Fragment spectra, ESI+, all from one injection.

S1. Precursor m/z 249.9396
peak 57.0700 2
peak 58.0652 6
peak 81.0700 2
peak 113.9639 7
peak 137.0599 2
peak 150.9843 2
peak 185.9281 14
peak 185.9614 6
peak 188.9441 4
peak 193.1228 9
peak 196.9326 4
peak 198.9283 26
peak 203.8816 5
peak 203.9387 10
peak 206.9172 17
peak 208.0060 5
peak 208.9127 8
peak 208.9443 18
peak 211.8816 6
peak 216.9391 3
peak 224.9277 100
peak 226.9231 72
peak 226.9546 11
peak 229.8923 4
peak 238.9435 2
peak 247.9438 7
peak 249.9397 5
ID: Likely inorganic or metal-containing ion. CE 30.

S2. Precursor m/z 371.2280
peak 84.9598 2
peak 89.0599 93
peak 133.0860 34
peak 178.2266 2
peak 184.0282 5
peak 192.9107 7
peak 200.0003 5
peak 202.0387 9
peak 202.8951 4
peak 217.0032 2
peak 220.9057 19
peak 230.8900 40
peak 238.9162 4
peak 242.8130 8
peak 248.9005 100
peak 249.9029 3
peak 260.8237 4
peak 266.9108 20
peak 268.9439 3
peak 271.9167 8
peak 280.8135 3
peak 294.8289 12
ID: Main product ions: 133.0860 C6H13O3+, 89.0599 C4H9O2+. Composition C16H35O9+; not identified further. Much of the strong signal is not assigned to this ion. CE 30.

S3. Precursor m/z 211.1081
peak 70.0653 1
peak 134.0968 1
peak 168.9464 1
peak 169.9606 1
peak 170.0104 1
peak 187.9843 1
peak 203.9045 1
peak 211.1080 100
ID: Composition C10H15N2O3+; not identified further. This scan alone may not settle the call. CE 10.

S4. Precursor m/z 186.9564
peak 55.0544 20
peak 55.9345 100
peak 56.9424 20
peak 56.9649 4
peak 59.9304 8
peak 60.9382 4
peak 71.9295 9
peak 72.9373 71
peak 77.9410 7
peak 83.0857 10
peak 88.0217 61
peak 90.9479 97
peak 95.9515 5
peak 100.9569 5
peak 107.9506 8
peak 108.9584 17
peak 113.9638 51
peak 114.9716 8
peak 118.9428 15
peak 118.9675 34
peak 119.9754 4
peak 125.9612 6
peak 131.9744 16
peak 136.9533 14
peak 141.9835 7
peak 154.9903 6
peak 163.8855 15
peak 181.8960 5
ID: Likely inorganic or metal-containing ion. CE 50.

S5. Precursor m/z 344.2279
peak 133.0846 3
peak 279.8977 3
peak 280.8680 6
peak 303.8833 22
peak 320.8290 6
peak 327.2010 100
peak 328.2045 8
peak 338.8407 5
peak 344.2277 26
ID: [M+NH4]+ of C14H30O8; best candidate, uncertain: heptaethylene glycol, OCCOCCOCCOCCOCCOCCOCCO. This scan alone may not settle the call. CE 10.
Ranked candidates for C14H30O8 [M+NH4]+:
heptaethylene glycol, OCCOCCOCCOCCOCCOCCOCCO: 58%
none of these: 42%

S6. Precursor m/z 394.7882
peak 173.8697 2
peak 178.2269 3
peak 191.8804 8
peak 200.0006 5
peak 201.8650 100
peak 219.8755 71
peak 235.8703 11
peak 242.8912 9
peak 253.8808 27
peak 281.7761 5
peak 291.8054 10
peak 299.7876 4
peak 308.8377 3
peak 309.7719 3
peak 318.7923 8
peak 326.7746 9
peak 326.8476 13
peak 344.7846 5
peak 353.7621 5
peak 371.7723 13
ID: Likely inorganic or metal-containing ion. CE 30.

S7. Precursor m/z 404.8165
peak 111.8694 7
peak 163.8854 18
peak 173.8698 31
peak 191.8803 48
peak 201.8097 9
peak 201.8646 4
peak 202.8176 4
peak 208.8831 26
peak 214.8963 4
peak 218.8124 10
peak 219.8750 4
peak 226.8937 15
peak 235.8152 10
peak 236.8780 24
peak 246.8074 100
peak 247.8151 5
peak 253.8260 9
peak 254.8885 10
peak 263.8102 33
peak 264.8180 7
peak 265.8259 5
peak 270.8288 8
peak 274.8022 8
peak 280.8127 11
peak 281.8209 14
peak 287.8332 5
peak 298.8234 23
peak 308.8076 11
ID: Likely inorganic or metal-containing ion. CE 60.

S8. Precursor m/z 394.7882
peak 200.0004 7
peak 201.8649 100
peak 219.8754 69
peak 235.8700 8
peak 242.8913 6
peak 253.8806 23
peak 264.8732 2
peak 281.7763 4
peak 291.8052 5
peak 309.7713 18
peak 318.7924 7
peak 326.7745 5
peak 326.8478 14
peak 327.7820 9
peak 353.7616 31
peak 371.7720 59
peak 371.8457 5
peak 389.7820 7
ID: Likely inorganic or metal-containing ion. CE 25.

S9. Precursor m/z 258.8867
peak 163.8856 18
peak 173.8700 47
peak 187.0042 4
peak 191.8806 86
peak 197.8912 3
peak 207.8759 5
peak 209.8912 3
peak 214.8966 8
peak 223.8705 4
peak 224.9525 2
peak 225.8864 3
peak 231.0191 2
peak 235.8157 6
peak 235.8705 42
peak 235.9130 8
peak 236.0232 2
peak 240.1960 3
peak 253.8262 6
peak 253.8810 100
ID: Likely inorganic or metal-containing ion. This scan alone may not settle the call. CE 20.

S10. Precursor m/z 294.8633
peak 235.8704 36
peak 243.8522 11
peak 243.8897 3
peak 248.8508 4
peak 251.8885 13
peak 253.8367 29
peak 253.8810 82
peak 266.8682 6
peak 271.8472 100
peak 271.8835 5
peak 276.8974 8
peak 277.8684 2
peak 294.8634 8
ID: Likely inorganic or metal-containing ion. CE 20.

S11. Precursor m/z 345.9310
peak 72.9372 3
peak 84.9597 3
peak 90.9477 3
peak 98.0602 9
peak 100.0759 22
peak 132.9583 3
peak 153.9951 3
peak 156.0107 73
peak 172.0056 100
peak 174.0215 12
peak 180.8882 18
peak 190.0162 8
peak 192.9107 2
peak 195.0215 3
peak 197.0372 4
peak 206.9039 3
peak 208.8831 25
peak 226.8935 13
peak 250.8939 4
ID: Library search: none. No formula scored well. Fragments with one fitting formula: 100.0759 C5H10NO+, 98.0602 C5H8NO+. CE 60.

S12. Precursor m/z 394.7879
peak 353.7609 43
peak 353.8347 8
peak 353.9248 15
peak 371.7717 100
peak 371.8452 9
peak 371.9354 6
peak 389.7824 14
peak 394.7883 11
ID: Likely inorganic or metal-containing ion. CE 10.

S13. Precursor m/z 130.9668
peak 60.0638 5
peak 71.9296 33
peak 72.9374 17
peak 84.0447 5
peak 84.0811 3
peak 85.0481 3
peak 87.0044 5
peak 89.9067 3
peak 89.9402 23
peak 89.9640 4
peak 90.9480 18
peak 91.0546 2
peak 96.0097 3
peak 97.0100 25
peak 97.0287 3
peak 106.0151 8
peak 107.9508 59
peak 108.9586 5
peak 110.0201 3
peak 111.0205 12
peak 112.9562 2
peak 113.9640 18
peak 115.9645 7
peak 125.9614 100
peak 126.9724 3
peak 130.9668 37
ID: Likely inorganic or metal-containing ion. CE 20.

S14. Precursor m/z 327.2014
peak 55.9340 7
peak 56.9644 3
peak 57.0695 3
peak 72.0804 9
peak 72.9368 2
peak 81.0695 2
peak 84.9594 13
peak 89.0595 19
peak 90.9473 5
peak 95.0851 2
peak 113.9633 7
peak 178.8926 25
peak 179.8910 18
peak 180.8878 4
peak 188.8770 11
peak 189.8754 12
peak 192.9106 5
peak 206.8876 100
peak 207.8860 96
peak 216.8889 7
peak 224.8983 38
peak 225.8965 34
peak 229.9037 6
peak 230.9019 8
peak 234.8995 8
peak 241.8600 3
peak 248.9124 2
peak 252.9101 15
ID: Ion formula probably C14H31O8+. Much of the strong signal is not assigned to this ion. CE 50.

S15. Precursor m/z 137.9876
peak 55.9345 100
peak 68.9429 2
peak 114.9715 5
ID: Likely inorganic or metal-containing ion. This scan alone may not settle the call. CE 50.

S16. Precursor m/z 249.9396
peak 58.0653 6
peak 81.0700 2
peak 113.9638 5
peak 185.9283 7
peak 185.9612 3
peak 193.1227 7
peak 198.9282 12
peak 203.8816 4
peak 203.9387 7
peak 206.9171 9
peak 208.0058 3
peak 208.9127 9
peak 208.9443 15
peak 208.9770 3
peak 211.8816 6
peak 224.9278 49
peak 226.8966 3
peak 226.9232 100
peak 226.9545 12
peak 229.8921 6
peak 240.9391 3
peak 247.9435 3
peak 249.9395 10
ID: Likely inorganic or metal-containing ion. CE 25.

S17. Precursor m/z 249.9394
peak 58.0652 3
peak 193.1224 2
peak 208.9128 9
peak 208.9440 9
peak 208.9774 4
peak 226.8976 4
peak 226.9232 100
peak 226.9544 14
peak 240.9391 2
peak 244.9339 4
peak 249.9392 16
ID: Likely inorganic or metal-containing ion. CE 15.

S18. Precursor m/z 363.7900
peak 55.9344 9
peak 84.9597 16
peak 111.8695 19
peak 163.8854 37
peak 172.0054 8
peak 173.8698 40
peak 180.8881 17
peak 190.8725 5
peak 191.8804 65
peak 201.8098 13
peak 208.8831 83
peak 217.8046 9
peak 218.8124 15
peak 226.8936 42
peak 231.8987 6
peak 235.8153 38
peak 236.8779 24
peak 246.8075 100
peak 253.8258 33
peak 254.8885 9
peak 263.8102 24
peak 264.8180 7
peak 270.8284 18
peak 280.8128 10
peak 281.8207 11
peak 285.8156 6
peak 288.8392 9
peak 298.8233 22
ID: Likely inorganic or metal-containing ion. CE 60.

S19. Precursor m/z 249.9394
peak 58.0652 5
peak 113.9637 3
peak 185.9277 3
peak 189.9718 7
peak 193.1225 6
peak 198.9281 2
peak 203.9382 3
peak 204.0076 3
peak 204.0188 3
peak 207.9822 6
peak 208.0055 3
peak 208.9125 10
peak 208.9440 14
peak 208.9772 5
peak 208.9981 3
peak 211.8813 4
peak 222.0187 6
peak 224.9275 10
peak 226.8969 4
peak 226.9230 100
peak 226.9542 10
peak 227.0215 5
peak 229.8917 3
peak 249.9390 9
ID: Likely inorganic or metal-containing ion. CE 20.

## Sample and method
Organism listed for the study: Homo sapiens
Study: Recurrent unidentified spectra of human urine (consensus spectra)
